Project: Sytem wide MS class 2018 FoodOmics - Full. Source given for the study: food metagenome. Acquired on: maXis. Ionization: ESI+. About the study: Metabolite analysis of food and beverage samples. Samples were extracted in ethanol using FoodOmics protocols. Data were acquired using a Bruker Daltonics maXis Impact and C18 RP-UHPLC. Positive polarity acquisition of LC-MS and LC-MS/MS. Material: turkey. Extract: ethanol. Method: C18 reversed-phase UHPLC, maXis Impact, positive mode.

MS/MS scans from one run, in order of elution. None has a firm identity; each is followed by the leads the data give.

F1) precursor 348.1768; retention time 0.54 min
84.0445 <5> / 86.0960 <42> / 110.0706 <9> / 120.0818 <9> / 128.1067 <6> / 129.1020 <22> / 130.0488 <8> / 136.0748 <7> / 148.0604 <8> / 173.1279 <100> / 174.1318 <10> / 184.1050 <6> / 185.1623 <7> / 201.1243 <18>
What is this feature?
C14H26N3O7+; most likely C14H25N3O7 as [M+H]+. No structure assigned. (p = 0.92).
Peaks:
84.0445: C4H6NO+
86.0960: C5H12N+
110.0706: C5H8N3+
120.0818: C8H10N+
128.1067: C7H14NO+
130.0488: C5H8NO3+
136.0748: C8H10NO+
148.0604: C5H10NO4+
173.1279: C8H17N2O2+
201.1243: C9H17N2O3+
Structure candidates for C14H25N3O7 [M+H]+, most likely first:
Leu-Ser-Glu, CC(C)CC(N)C(=O)NC(CO)C(=O)NC(CCC(=O)O)C(=O)O 0.17
something else 0.83

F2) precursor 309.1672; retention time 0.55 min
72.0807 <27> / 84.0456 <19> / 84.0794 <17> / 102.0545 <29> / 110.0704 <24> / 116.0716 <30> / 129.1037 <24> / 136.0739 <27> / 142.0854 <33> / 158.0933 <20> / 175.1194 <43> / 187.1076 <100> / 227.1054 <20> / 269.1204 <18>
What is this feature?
Ion formula probably C12H25N2O7+. This spectrum alone may not be enough to confirm it. (p = 0.70).
Peaks:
72.0807: C4H10N+
84.0794: C5H10N+
102.0545: C4H8NO2+
116.0716: C5H10NO2+
142.0854: C7H12NO2+
187.1076: C8H15N2O3+
Structure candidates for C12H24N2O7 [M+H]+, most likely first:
fructosyl-lysine, NC(CCCCNCC(=O)C(O)C(O)C(O)CO)C(=O)O 0.41
something else 0.59

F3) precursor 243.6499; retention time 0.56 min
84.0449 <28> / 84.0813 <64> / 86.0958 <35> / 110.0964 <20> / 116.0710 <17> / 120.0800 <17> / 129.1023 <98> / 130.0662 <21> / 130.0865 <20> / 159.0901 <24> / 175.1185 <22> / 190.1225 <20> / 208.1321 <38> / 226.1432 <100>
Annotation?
No annotation.

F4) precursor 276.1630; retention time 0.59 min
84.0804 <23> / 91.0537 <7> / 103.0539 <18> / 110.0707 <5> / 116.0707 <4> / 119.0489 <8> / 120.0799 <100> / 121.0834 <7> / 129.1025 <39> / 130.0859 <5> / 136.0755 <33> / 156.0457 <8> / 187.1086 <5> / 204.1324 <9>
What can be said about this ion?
Low-mass fragments fit 84.0804 C5H10N+. Possible markers: 84.0804 (lysine or pipecolate immonium).

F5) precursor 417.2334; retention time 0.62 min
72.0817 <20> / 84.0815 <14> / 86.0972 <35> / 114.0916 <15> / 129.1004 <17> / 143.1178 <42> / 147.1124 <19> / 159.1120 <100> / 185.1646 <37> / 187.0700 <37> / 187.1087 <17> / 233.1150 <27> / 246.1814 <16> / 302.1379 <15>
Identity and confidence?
Low-mass fragments fit 86.0972 C5H12N+, 84.0815 C5H10N+, 72.0817 C4H10N+. Possible markers: 86.0972 (leucine or isoleucine immonium).

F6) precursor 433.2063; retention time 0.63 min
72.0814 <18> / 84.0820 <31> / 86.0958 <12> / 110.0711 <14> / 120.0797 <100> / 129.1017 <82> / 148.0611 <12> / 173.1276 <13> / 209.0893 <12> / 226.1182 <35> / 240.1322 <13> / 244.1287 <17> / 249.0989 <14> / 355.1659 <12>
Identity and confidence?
Low-mass fragments fit 86.0958 C5H12N+, 72.0814 C4H10N+.

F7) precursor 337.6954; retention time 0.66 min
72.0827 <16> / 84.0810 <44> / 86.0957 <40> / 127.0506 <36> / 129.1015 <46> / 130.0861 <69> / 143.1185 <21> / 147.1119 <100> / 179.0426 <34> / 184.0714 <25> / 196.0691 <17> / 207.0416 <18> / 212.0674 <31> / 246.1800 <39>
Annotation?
Low-mass fragments fit 86.0957 C5H12N+, 84.0810 C5H10N+. Possible markers: 84.0810 (lysine or pipecolate immonium).

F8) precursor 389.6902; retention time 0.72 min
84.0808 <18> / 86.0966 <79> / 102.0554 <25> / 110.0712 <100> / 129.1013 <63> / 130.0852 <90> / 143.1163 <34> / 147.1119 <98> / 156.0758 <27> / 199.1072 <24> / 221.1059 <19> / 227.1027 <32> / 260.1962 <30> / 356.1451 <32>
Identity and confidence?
Low-mass fragments fit 147.1119 C6H15N2O2+, 102.0554 C4H8NO2+, 86.0966 C5H12N+, 84.0808 C5H10N+. Possible markers: 86.0966 (leucine or isoleucine immonium), 84.0808 (lysine or pipecolate immonium).

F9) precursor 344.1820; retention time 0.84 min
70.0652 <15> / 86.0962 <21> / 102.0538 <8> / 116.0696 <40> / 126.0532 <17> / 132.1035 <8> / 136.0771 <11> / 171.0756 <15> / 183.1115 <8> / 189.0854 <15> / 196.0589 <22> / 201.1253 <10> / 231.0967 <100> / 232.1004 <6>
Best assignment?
C15H26N3O6+; most likely C15H25N3O6 as [M+H]+. No structure assigned. (p = 0.87).
Peaks:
70.0652: C4H8N+
86.0962: C5H12N+
102.0538: C4H8NO2+
116.0696: C5H10NO2+
171.0756: C7H11N2O3+
183.1115: C9H15N2O2+
189.0854: C7H13N2O4+
196.0589: C9H10NO4+
231.0967: C9H15N2O5+
Structure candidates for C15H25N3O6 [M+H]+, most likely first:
Ile-Asp-Pro, CCC(C)C(N)C(=O)NC(CC(=O)O)C(=O)N1CCCC1C(=O)O 0.29
Leu-Asp-Pro, CC(C)CC(N)C(=O)NC(CC(=O)O)C(=O)N1CCCC1C(=O)O 0.20
Ile-Pro-Asp, CCC(C)C(N)C(=O)N1CCCC1C(=O)NC(CC(=O)O)C(=O)O 0.11
Asp-Leu-Pro, CC(C)CC(NC(=O)C(N)CC(=O)O)C(=O)N1CCCC1C(=O)O 0.03
something else 0.37

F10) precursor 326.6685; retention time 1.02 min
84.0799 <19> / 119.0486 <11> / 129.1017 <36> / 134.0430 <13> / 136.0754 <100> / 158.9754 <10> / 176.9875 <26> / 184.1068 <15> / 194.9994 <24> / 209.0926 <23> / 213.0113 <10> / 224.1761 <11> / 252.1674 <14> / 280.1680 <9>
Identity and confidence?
Low-mass fragments fit 84.0799 C5H10N+. Possible markers: 84.0799 (lysine or pipecolate immonium).

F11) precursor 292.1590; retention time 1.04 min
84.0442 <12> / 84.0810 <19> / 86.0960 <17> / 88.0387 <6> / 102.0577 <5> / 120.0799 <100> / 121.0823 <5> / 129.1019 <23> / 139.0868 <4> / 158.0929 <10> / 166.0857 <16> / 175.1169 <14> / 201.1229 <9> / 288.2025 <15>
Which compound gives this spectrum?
Low-mass fragments fit 88.0387 C3H6NO2+, 86.0960 C5H12N+, 84.0810 C5H10N+, 84.0442 C4H6NO+. Possible markers: 86.0960 (leucine or isoleucine immonium), 84.0810 (lysine or pipecolate immonium).

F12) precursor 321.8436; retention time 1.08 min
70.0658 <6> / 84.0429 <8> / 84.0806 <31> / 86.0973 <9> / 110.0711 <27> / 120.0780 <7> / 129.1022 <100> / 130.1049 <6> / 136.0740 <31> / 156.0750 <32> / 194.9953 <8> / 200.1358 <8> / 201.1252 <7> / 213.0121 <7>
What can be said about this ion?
Low-mass fragments fit 86.0973 C5H12N+, 84.0806 C5H10N+, 70.0658 C4H8N+. Possible markers: 84.0806 (lysine or pipecolate immonium).

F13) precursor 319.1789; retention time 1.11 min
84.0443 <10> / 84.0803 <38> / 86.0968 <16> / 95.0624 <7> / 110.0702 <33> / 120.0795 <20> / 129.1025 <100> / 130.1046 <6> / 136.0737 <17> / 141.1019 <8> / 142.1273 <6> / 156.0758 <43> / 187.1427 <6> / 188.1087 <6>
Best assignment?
Low-mass fragments fit 86.0968 C5H12N+, 84.0803 C5H10N+, 84.0443 C4H6NO+. Possible markers: 86.0968 (leucine or isoleucine immonium), 84.0803 (lysine or pipecolate immonium).

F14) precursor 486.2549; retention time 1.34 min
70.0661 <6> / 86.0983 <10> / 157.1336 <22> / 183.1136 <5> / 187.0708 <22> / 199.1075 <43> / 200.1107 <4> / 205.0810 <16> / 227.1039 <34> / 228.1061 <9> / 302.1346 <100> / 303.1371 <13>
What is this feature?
Ion formula probably C21H36N5O8+. This scan alone may not settle the call. (p = 0.70).
Peaks:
70.0661: C4H8N+
157.1336: C8H17N2O+
183.1136: C9H15N2O2+
187.0708: C7H11N2O4+
199.1075: C9H15N2O3+
205.0810: C7H13N2O5+
302.1346: C12H20N3O6+
Structure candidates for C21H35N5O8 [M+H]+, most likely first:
CC(C)C(NC(=O)C(NC(=O)C1CCCN1C(=O)C(N)CC(=O)O)C(C)C)C(=O)NCC(=O)O (in silico) 0.11
something else 0.89

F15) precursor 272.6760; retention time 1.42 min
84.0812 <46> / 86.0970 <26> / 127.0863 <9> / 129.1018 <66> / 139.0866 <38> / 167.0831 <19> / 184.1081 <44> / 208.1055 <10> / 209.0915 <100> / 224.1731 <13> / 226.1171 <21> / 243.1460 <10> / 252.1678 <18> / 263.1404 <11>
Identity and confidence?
No confident match or formula.

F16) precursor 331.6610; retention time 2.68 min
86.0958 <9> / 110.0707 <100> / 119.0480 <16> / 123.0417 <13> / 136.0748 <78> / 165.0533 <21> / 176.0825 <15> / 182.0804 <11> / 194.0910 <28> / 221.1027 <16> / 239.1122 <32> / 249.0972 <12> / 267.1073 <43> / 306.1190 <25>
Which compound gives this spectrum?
Low-mass fragments fit 86.0958 C5H12N+.

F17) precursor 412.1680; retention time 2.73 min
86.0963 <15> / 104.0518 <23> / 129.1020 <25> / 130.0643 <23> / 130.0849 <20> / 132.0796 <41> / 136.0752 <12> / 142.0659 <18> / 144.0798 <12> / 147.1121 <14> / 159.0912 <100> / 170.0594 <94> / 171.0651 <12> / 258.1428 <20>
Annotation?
Low-mass fragments fit 142.0659 C10H8N+, 86.0963 C5H12N+.

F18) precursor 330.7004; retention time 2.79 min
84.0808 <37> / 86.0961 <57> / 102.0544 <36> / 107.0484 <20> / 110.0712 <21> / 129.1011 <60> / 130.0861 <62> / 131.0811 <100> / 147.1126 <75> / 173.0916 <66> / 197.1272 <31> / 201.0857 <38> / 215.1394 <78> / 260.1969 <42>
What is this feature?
Low-mass fragments fit 102.0544 C4H8NO2+, 86.0961 C5H12N+, 84.0808 C5H10N+. Possible markers: 86.0961 (leucine or isoleucine immonium), 84.0808 (lysine or pipecolate immonium).

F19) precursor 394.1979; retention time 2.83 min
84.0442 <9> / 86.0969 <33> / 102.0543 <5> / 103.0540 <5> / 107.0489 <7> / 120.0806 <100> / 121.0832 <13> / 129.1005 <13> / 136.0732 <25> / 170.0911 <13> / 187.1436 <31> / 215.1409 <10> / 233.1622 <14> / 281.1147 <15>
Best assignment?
C19H28N3O6+; most likely C19H27N3O6 as [M+H]+. No structure assigned. (p = 0.96).
Peaks:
84.0442: C4H6NO+
86.0969: C5H12N+
102.0543: C4H8NO2+
103.0540: C8H7+
107.0489: C7H7O+
120.0806: C8H10N+
170.0911: C7H12N3O2+
187.1436: C9H19N2O2+
Structure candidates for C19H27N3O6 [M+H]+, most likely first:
Leu-Phe-Asp, CC(C)CC(N)C(=O)NC(Cc1ccccc1)C(=O)NC(CC(=O)O)C(=O)O 0.18
Ile-Phe-Asp, CCC(C)C(N)C(=O)NC(Cc1ccccc1)C(=O)NC(CC(=O)O)C(=O)O 0.05
something else 0.77

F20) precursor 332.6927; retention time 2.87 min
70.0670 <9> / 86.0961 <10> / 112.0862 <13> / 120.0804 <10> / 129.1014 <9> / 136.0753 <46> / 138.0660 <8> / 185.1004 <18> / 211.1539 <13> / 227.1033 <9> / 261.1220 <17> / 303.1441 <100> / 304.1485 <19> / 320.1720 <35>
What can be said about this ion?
Low-mass fragments fit 120.0804 C8H10N+, 86.0961 C5H12N+.

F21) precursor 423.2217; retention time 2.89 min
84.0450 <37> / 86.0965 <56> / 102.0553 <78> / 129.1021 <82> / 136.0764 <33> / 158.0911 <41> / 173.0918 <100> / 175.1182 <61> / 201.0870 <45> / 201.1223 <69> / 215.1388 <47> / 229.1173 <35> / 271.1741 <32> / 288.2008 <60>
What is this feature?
Low-mass fragments fit 136.0764 C8H10NO+, 102.0553 C4H8NO2+, 86.0965 C5H12N+, 84.0450 C4H6NO+. Possible markers: 136.0764 (tyrosine immonium), 86.0965 (leucine or isoleucine immonium), 84.0450 (glutamate or glutamine fragment).

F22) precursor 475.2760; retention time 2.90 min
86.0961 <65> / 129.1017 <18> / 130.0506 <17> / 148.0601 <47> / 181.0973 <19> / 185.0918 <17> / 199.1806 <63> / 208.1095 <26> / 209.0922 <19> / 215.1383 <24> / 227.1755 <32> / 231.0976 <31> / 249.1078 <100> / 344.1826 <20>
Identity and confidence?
C21H39N4O8+; most likely C21H38N4O8 as [M+H]+. No structure assigned. (p = 0.90).
Peaks:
86.0961: C5H12N+
130.0506: C5H8NO3+
148.0601: C5H10NO4+
181.0973: C9H13N2O2+
185.0918: C8H13N2O3+
199.1806: C11H23N2O+
209.0922: C10H13N2O3+
215.1383: C10H19N2O3+
227.1755: C12H23N2O2+
231.0976: C9H15N2O5+
249.1078: C9H17N2O6+
Structure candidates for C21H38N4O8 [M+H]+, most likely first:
CCC(C)C(N)C(=O)NC(CC(C)C)C(=O)NC(C(=O)NC(CCC(=O)O)C(=O)O)C(C)O 0.14
CCC(C)C(N)C(=O)NC(C(=O)NC(C(=O)NC(CCC(=O)O)C(=O)O)C(C)O)C(C)CC (in silico) 0.08
CCC(C)C(NC(=O)C(N)CC(C)C)C(=O)NC(C(=O)NC(CCC(=O)O)C(=O)O)C(C)O (in silico) 0.03
something else 0.75

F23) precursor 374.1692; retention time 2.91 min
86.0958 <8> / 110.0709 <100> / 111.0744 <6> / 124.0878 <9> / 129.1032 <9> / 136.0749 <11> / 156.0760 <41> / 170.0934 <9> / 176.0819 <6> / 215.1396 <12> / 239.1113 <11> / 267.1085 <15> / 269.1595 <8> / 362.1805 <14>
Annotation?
Low-mass fragments fit 86.0958 C5H12N+.

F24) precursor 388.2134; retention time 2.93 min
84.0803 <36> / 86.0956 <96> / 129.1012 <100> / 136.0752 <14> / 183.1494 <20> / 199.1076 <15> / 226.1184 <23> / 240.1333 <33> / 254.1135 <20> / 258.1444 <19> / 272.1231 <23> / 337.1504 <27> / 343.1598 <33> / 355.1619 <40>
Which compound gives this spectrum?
Low-mass fragments fit 86.0956 C5H12N+, 84.0803 C5H10N+. Possible markers: 86.0956 (leucine or isoleucine immonium), 84.0803 (lysine or pipecolate immonium).

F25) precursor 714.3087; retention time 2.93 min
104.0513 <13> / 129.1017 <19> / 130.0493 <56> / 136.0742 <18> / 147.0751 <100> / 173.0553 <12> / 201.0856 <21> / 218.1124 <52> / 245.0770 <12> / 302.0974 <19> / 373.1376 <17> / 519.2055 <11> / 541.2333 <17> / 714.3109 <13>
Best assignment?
Low-mass fragments fit 147.0751 C5H11N2O3+, 130.0493 C5H8NO3+.

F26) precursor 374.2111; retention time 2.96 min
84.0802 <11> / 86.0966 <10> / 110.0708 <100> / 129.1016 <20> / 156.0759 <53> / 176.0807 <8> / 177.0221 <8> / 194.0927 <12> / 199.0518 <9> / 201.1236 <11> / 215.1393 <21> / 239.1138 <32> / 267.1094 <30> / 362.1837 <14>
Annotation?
Tentative formulas, best first: C17H32N3O4S+, score 0.12. Low-mass fragments fit 86.0966 C5H12N+, 84.0802 C5H10N+.

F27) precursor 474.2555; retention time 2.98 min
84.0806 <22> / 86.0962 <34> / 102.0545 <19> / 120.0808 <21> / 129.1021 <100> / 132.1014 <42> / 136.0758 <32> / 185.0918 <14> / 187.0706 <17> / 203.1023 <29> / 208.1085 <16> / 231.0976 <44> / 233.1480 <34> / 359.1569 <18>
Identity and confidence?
Low-mass fragments fit 120.0808 C8H10N+, 102.0545 C4H8NO2+, 86.0962 C5H12N+, 84.0806 C5H10N+. Possible markers: 120.0808 (phenylalanine immonium), 86.0962 (leucine or isoleucine immonium), 84.0806 (lysine or pipecolate immonium).

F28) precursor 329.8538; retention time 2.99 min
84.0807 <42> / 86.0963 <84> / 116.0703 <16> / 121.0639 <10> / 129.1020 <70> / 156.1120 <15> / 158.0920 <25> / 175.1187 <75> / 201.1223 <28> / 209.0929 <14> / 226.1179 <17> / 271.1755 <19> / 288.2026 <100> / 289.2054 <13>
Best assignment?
Low-mass fragments fit 116.0703 C5H10NO2+, 86.0963 C5H12N+, 84.0807 C5H10N+. Possible markers: 86.0963 (leucine or isoleucine immonium), 84.0807 (lysine or pipecolate immonium).

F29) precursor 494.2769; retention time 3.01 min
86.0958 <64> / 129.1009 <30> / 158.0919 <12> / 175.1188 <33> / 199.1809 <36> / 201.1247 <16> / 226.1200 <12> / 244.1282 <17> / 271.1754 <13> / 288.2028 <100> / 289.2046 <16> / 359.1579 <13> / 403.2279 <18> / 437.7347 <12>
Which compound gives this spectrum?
Low-mass fragments fit 86.0958 C5H12N+. Possible markers: 86.0958 (leucine or isoleucine immonium).
